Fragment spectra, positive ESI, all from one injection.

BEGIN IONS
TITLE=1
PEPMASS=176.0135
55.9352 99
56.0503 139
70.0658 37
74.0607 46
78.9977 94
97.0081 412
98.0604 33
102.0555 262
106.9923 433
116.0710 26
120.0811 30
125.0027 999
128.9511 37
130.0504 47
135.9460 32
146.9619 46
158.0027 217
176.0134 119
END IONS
Precursor loses H2O to 158.0027. Elutes at 1.7 min.

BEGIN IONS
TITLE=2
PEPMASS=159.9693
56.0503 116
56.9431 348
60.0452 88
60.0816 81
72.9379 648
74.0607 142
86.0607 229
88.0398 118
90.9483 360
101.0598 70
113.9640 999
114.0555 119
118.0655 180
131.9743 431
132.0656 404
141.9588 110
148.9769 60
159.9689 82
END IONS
Likely inorganic or metal-containing ion. (p = 0.80). Elutes at 1.7 min.

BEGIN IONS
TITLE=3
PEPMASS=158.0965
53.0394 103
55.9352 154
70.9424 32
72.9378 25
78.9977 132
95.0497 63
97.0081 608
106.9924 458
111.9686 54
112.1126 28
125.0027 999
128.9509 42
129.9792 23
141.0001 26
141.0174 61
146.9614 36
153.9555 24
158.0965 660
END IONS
No annotation. Elutes at 1.7 min.

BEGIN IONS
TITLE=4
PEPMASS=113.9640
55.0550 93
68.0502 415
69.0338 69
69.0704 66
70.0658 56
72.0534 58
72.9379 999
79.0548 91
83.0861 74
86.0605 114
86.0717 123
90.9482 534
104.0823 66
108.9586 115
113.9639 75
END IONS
Probably not a sample metabolite as such: iron adduct ion, FeC2H4NO+. (p = 0.97). Elutes at 1.7 min.

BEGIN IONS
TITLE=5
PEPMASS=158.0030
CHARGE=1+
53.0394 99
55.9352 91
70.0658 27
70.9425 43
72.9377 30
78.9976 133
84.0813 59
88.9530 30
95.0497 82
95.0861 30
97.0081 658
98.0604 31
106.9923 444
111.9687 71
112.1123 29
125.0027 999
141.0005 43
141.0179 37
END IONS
Not annotated. Elutes at 1.7 min.

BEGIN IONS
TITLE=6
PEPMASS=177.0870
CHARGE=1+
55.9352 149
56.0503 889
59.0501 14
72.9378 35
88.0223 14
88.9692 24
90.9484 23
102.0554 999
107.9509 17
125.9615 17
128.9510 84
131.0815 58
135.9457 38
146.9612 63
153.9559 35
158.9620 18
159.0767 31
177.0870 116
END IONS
[M+H]+ of C6H12N2O4; best candidate, uncertain: Ethylenediaminediacetic acid, O=C(O)CNCCNCC(=O)O. Likely class: Carboxylic acids and derivatives. (p = 0.70). Elutes at 1.7 min.
Annotated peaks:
56.0503 = C3H6N+
102.0554 = C4H8NO2+ loss of C2H5NO2
131.0815 = C5H11N2O2+ loss of CH2O2
177.0870 = C6H13N2O4+ (precursor)
Structure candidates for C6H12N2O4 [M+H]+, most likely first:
Ethylenediaminediacetic acid, O=C(O)CNCCNCC(=O)O (0.70)
2-amino-4-(2-aminoacetyl)oxybutanoic acid, NCC(=O)OCCC(N)C(=O)O (0.05)
not listed (0.25)

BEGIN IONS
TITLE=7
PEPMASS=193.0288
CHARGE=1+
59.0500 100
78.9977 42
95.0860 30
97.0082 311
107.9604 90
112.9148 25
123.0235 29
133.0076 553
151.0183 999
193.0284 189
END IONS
Precursor loses C2H2O to 151.0183, C2H4O2 to 133.0076. Elutes at 1.7 min.

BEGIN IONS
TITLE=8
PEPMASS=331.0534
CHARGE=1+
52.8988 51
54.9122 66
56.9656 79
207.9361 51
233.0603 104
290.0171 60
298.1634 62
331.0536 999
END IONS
The ion is C10H16KN2O8+. This ion alone may not settle the call. Elutes at 1.7 min.

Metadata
Organism: Mus musculus domesticus
Instrument: Q Exactive
Material: serum
Project: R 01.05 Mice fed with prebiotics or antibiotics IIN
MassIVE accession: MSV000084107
